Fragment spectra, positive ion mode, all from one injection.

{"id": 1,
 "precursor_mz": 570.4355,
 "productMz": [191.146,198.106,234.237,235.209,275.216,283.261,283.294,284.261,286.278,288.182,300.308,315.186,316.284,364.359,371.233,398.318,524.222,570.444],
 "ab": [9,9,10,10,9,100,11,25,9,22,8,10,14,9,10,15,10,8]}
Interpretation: Best ion formula, uncertain: C32H60NO7+. Retention time: 10.2 min.

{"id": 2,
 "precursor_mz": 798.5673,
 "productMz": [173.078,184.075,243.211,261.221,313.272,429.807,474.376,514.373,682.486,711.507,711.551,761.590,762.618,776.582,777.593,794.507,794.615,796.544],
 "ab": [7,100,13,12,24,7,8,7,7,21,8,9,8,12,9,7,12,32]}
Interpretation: Best ion formula, uncertain: C44H81NO9P+. This spectrum alone may not be enough to confirm it. Retention time: 9.4 min.
Assigned peaks: 184.075: C12H10NO+; 243.211: C18H27+; 261.221: C18H29O+

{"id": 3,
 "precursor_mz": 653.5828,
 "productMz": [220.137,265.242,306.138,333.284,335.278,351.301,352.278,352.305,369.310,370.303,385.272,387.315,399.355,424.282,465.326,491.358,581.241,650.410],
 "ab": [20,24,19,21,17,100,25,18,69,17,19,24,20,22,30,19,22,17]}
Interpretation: Best ion formula, uncertain: C39H77N2O5+. Retention time: 9.4 min.

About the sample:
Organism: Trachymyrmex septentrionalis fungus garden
MS platform: maXis
Material: fungus garden
Method: C18 reversed phase, ESI, maXis Q-TOF
Extract: dichloromethane/methanol
Title: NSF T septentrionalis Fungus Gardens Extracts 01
